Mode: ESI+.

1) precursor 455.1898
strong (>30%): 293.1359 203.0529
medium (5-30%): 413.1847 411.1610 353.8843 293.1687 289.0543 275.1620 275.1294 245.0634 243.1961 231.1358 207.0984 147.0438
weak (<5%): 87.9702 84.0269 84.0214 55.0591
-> Neutral losses: C6H10O5 to 293.1359. Ranked ion formulas (unconfirmed): C20H32NaO10+ 0.11. Retention 4.9 min.

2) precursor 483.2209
strong (>30%): 483.2207 [C24H35O10+ (precursor)]
medium (5-30%): 439.2310 [C23H35O8+ loss of CO2] 235.1694 [C15H23O2+] 217.1581 [C15H21O+] 217.1220 [C14H17O2+] 145.0495 [C6H9O4+] 127.0390 [C6H7O3+] 97.0291 [C5H5O2+] 85.0288 [C4H5O2+]
weak (<5%): 357.9435 301.0132 235.1314 159.1177 [C12H15+] 124.0202 109.1011 [C8H13+] 109.0284 [C6H5O2+] 105.0189 [C3H5O4+] 93.0710 69.0342 [C4H5O+]
-> Tentative composition C24H35O10+. A better scan would help confirm this. Retention 4.9 min.

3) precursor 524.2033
strong (>30%): 166.0864 [C9H12NO2+]
medium (5-30%): 524.2065 [C27H30N3O8+ (precursor)] 492.1767 [C26H26N3O7+ loss of CH4O] 474.1647 [C26H24N3O6+ loss of CH6O2] 464.1818 [C25H26N3O6+ loss of C2H4O2] 446.1713 [C25H24N3O5+ loss of C2H6O3] 418.1761 [C24H24N3O4+] 371.1241 [C19H19N2O6+] 359.1236 [C18H19N2O6+] 341.1138 [C18H17N2O5+] 339.0976 [C18H15N2O5+] 327.0973 [C17H15N2O5+] 299.1024 [C16H15N2O4+] 295.1082 [C17H15N2O3+] 283.1082 [C16H15N2O3+] 138.0914 [C8H12NO+] 110.0967 [C7H12N+]
weak (<5%): 506.1954 [C27H28N3O7+ loss of H2O] 448.1871 436.1844 353.1134 [C19H17N2O5+] 321.0881 [C18H13N2O4+] 311.1033 [C17H15N2O4+] 309.0872 293.0913 287.1028 281.0921 148.0757 136.0759 121.0285 120.0811 96.0812
-> Ion C27H30N3O8+, likely [M+H]+ of C27H29N3O8; structure open. Retention 4.8 min.

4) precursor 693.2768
strong (>30%): 319.1288 [C16H19N2O5+] 301.1182 [C16H17N2O4+]
medium (5-30%): 337.1392 [C16H21N2O6+] 325.1180 [C18H17N2O4+] 204.0656 [C11H10NO3+]
weak (<5%): 675.2659 357.1441 259.1077 166.0864
-> Ion C35H41N4O11+, likely [M+H]+ of C35H40N4O11; structure open. Class: Tetrapyrroles and derivatives. Retention 4.8 min.
Ranked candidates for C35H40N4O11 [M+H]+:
- COC(=O)C1C(=O)c2c([nH]c(Cc3[nH]c(C=O)c(C)c3CCO)c2C)C1c1[nH]c(C=C2NC(=O)C(C(O)CO)=C2CO)c(C)c1CCC(=O)O (in silico) 0.11
- not listed 0.89

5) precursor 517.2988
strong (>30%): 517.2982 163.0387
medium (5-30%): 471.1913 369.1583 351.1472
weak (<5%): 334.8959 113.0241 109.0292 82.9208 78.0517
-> Small ions: 113.0241 C5H5O3+, 109.0292 C6H5O2+. Retention 4.8 min.

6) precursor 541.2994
strong (>30%): 541.2980 [C26H46NaO10+ (precursor)]
medium (5-30%): 497.2389 363.2503 [C20H36NaO4+]
weak (<5%): 523.2153 455.1982 435.3447 426.2349 361.2343 [C20H34NaO4+] 351.8553 336.0548 335.1520 334.8801 331.1540 317.1443 [C11H25O10+] 293.1706 289.0529 [C9H14NaO9+] 275.1592 228.1864 195.0989 [C9H16NaO3+] 167.0706 [C9H11O3+] 147.0441 [C9H7O2+] 82.9131
-> Ion C26H46NaO10+, likely [M+Na]+ of C26H46O10; structure open. A better scan would help confirm this. Retention 4.9 min.

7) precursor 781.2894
strong (>30%): 781.2886 [C35H50NaO18+ (precursor)] 619.2357 [C29H40NaO13+]
medium (5-30%): 746.3916 597.2158 557.2382 435.1628 [C20H28NaO9+] 334.8476 147.0439 [C9H7O2+]
weak (<5%): 777.3369 744.0207 695.0898 582.1871 518.1887 453.1772 [C22H29O10+] 373.1609 288.7153 82.9277
-> Ion C35H50NaO18+, likely [M+Na]+ of C35H50O18; structure open. Retention 4.8 min.

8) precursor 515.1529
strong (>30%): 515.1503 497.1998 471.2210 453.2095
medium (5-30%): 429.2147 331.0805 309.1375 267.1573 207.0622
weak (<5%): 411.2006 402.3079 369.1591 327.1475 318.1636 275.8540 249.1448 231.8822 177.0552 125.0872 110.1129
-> Ion formula C24H28NaO11+; adduct and structure open. Another ion of the same compound would help confirm this. Retention 4.7 min.

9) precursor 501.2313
strong (>30%): 501.2310 [C22H38NaO11+ (precursor)] 457.2409 [C21H38NaO9+ loss of CO2]
medium (5-30%): 415.2303 [C19H36NaO8+ loss of C3H2O3] 321.1119 289.0855 253.1771 [C13H26NaO3+]
weak (<5%): 483.2179 445.8628 439.2306 397.2202 [C19H34NaO7+] 334.8548 309.1125 309.0773 290.0946 277.0845 261.0908 [C18H13O2+] 235.8625 163.0381 145.1009 137.0602 127.0391 85.0286
-> Ion C22H38NaO11+, likely [M+Na]+ of C22H38O11; structure open. Retention 4.8 min.

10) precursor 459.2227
strong (>30%): 231.0499 [C9H11O7+] 211.1692 [C13H23O2+] 193.1588 [C13H21O+] 175.1484 [C13H19+] 135.1169 [C10H15+] 127.0391 [C6H7O3+] 109.1015 [C8H13+]
medium (5-30%): 441.2128 [C22H33O9+ loss of H2O] 423.2000 [C22H31O8+ loss of 2 H2O] 418.1204 319.1908 [C19H27O4+] 213.0390 [C9H9O6+] 151.1483 [C11H19+] 149.1326 [C11H17+] 139.1119 [C9H15O+] 137.0961 [C9H13O+] 133.1014 [C10H13+] 121.1012 [C9H13+] 119.0857 [C9H11+] 109.0288 [C6H5O2+] 99.0443 [C5H7O2+] 97.0289 [C5H5O2+] 95.0860 [C7H11+] 85.0290 [C4H5O2+] 81.0341 [C5H5O+] 69.0707 [C5H9+] 69.0342 [C4H5O+]
weak (<5%): 397.2243 337.1998 [C19H29O5+] 239.1645 [C14H23O3+] 151.1123 145.0496 [C6H9O4+] 123.1170 [C9H15+] 123.0806 [C8H11O+] 107.0856 87.0082
-> [M+H]+ of C22H34O10; a weak lead is CC1=CC(=O)CC(C)(C)C1CCC(C)OC1OC(COC(=O)CC(=O)O)C(O)C(O)C1O or something close to it. Class: Fatty Acyls. Retention 4.7 min.
Ranked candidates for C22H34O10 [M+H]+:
- CC1=CC(=O)CC(C)(C)C1CCC(C)OC1OC(COC(=O)CC(=O)O)C(O)C(O)C1O 0.64
- not listed 0.36

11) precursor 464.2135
strong (>30%): 179.0702 [C10H11O3+] 147.0441 [C9H7O2+]
medium (5-30%): 288.0576 [C7H14NO11+] 287.0551 267.1230 [C14H19O5+] 71.0499 [C4H7O+]
weak (<5%): 237.1127 145.0497 85.0290 [C4H5O2+]
-> Tentative composition C20H34NO11+. Retention 4.8 min.

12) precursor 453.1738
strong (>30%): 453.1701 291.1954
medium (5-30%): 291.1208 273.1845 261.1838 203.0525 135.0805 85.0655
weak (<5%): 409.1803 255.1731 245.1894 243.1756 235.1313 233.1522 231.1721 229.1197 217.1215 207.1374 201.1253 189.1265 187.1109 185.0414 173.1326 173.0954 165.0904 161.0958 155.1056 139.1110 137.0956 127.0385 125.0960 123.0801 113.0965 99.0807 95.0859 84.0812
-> Neutral losses: C6H10O5 to 291.1208. Small ions: 99.0807 C6H11O+, 85.0655 C5H9O+. Ranked ion formulas (unconfirmed): C20H30NaO10+ 0.45. Retention 4.8 min.

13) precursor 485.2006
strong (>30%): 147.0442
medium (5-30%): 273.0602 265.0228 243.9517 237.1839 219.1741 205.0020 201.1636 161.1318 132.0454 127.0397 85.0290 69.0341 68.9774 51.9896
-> Small ions: 127.0397 C6H7O3+, 85.0290 C4H5O2+, 69.0341 C4H5O+. Retention 4.8 min.

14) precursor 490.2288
strong (>30%): 129.0548 [C6H9O3+] 85.0290 [C4H5O2+] 71.0498 [C4H7O+]
medium (5-30%): 165.0909 [C10H13O2+] 164.0919 [C6H14NO4+] 147.0653 [C6H11O4+] 57.0343 [C3H5O+]
weak (<5%): 146.0812 145.0495 [C6H9O4+] 127.0392 [C6H7O3+] 111.0443 [C6H7O2+] 97.0288 87.0446 83.0496 75.0447 [C3H7O2+]
-> [M+NH4]+ of C22H32O11; a weak lead is Eugenol rutinoside, C=CCc1ccc(OC2OC(COC3OC(C)C(O)C(O)C3O)C(O)C(O)C2O)c(OC)c1 or something close to it. Retention 4.8 min.
Ranked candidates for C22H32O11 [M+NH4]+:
- Eugenol rutinoside, C=CCc1ccc(OC2OC(COC3OC(C)C(O)C(O)C3O)C(O)C(O)C2O)c(OC)c1 0.35
- not listed 0.65

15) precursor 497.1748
strong (>30%): 335.1237 [C16H19N2O6+] 317.1133 [C16H17N2O5+] 150.0551 [C8H8NO2+]
medium (5-30%): 453.2094 289.1180 [C15H17N2O4+] 246.1122 [C14H16NO3+] 218.1178 [C13H16NO2+] 69.0706 [C5H9+]
weak (<5%): 439.1557 395.1676 318.0981 299.1015 290.1021 289.0528 287.1018 234.1125 202.1224 140.0708 85.0289
-> Ion C22H29N2O11+, likely [M+H]+ of C22H28N2O11; structure open. Retention 4.8 min.

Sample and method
Organism: Cirsium pitcheri
MS platform: Orbitrap Fusion
Sample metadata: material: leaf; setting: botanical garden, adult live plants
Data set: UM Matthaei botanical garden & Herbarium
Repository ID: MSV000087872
